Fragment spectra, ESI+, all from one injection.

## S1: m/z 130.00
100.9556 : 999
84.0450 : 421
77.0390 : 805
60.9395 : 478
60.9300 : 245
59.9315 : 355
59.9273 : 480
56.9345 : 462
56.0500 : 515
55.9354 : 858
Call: Reads as inorganic or metal-containing ion. This scan alone may not settle the call. Estimated probability 0.78. RT = 535 s

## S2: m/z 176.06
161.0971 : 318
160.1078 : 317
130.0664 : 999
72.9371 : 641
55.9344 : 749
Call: Reads as inorganic or metal-containing ion. This scan alone may not settle the call. Estimated probability 0.78. RT = 536 s

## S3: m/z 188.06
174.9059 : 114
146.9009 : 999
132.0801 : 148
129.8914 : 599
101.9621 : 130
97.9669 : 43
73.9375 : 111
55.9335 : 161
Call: Reads as inorganic or metal-containing ion. Estimated probability 0.80. RT = 537 s

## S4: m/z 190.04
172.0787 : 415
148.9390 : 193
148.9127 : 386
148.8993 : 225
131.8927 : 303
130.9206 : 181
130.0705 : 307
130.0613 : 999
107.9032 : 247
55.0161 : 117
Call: Reads as inorganic or metal-containing ion. This scan alone may not settle the call. Estimated probability 0.78. RT = 537 s

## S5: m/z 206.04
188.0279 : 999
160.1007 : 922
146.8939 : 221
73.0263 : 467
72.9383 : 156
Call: Reads as inorganic or metal-containing ion. This scan alone may not settle the call. Estimated probability 0.78. RT = 537 s

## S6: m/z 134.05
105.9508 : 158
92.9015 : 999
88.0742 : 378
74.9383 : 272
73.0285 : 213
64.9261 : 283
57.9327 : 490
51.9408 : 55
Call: Reads as inorganic or metal-containing ion. Estimated probability 0.80. RT = 537 s

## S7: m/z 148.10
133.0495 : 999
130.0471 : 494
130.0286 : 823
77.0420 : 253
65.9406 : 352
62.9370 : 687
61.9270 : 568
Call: Reads as inorganic or metal-containing ion. This scan alone may not settle the call. Estimated probability 0.78. RT = 537 s

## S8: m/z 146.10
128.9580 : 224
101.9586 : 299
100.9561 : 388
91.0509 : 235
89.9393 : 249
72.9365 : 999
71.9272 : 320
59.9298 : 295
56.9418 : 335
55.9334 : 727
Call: Reads as inorganic or metal-containing ion. Estimated probability 0.80. RT = 537 s

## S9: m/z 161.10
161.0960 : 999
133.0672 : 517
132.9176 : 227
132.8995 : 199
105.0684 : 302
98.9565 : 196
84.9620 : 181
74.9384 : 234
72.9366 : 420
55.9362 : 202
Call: Reads as inorganic or metal-containing ion. This scan alone may not settle the call. Estimated probability 0.78. RT = 537 s

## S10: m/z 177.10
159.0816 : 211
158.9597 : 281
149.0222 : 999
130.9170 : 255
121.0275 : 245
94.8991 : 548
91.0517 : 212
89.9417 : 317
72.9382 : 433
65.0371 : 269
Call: Reads as inorganic or metal-containing ion. This scan alone may not settle the call. Estimated probability 0.78. RT = 538 s

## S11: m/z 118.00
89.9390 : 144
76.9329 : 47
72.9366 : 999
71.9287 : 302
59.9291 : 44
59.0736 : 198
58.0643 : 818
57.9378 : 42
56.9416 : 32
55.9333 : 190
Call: Reads as inorganic or metal-containing ion. Estimated probability 0.80. RT = 538 s

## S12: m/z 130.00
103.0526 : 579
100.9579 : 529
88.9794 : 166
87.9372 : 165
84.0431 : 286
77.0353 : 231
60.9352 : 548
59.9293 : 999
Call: Reads as inorganic or metal-containing ion. This scan alone may not settle the call. Estimated probability 0.78. RT = 538 s

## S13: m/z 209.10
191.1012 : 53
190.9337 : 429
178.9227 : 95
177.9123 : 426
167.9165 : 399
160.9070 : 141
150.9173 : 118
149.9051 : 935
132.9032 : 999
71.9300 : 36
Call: Reads as inorganic or metal-containing ion. Estimated probability 0.80. RT = 538 s

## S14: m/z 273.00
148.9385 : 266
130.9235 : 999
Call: Reads as inorganic or metal-containing ion. Estimated probability 0.80. RT = 539 s

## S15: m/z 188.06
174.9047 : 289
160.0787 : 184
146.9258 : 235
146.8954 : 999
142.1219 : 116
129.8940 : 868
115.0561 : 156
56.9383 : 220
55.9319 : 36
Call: Reads as inorganic or metal-containing ion. Estimated probability 0.80. RT = 539 s

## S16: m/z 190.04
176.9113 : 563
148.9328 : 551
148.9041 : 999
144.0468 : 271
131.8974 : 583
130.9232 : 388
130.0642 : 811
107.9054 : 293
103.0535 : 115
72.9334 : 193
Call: Reads as inorganic or metal-containing ion. This scan alone may not settle the call. Estimated probability 0.78. RT = 539 s

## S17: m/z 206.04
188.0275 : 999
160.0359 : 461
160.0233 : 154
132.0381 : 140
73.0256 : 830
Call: Reads as inorganic or metal-containing ion. This scan alone may not settle the call. Estimated probability 0.78. RT = 539 s

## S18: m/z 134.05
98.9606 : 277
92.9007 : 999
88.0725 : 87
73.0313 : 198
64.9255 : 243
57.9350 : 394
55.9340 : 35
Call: Reads as inorganic or metal-containing ion. Estimated probability 0.80. RT = 539 s

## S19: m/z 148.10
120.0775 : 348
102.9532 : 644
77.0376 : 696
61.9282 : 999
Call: Reads as inorganic or metal-containing ion. This scan alone may not settle the call. Estimated probability 0.78. RT = 540 s

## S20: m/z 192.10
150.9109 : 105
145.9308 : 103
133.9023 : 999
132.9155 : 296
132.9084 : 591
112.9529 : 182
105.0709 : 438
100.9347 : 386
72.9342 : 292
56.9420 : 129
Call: Reads as inorganic or metal-containing ion. Estimated probability 0.80. RT = 540 s

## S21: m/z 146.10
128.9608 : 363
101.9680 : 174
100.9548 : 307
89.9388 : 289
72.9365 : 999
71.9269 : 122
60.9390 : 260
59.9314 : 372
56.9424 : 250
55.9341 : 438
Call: Reads as inorganic or metal-containing ion. Estimated probability 0.80. RT = 540 s

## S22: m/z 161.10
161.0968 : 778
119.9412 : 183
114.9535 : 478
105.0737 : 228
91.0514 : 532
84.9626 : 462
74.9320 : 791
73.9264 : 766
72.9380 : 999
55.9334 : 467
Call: Reads as inorganic or metal-containing ion. This scan alone may not settle the call. Estimated probability 0.78. RT = 540 s

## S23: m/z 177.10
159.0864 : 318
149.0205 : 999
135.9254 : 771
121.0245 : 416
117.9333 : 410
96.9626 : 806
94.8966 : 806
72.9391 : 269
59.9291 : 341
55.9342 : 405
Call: Reads as inorganic or metal-containing ion. This scan alone may not settle the call. Estimated probability 0.78. RT = 540 s

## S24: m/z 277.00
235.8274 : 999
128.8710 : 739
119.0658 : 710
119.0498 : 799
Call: Reads as inorganic or metal-containing ion. This scan alone may not settle the call. Estimated probability 0.78. RT = 540 s

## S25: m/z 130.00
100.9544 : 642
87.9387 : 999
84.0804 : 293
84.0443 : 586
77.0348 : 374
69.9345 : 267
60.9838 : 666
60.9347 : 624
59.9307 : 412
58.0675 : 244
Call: Reads as inorganic or metal-containing ion. This scan alone may not settle the call. Estimated probability 0.78. RT = 541 s

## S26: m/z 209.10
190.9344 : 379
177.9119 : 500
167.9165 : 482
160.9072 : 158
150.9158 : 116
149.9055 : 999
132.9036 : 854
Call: Reads as inorganic or metal-containing ion. Estimated probability 0.80. RT = 541 s

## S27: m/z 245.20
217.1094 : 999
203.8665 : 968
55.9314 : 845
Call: Reads as inorganic or metal-containing ion. This scan alone may not settle the call. Estimated probability 0.78. RT = 541 s

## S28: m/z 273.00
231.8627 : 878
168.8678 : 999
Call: Reads as inorganic or metal-containing ion. This scan alone may not settle the call. Estimated probability 0.78. RT = 541 s

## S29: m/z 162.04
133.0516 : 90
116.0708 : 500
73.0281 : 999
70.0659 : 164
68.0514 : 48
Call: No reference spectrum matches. Formula: undetermined. RT = 542 s

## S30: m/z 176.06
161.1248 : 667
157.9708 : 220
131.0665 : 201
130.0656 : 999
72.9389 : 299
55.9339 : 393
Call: Reads as inorganic or metal-containing ion. This scan alone may not settle the call. Estimated probability 0.78. RT = 542 s

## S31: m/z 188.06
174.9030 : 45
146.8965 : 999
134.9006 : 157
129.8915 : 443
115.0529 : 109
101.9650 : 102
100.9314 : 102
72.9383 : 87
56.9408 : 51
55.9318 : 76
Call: Reads as inorganic or metal-containing ion. This scan alone may not settle the call. Estimated probability 0.78. RT = 542 s

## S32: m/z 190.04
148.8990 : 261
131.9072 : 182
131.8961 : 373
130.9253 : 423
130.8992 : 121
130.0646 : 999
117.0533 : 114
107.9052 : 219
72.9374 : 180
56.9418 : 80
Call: Reads as inorganic or metal-containing ion. This scan alone may not settle the call. Estimated probability 0.78. RT = 542 s

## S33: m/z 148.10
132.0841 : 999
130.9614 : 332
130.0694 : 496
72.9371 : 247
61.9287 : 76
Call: Reads as inorganic or metal-containing ion. This scan alone may not settle the call. Estimated probability 0.78. RT = 542 s

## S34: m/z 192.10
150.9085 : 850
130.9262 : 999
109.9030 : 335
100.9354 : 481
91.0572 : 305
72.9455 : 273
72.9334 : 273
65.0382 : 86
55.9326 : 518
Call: Reads as inorganic or metal-containing ion. This scan alone may not settle the call. Estimated probability 0.78. RT = 542 s

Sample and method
Mass spectrometer: ABI Sciex 5600 TripleTOF
Preparation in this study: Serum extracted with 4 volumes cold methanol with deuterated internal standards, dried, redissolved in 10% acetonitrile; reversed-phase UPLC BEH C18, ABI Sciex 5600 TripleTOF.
Run type: standard
This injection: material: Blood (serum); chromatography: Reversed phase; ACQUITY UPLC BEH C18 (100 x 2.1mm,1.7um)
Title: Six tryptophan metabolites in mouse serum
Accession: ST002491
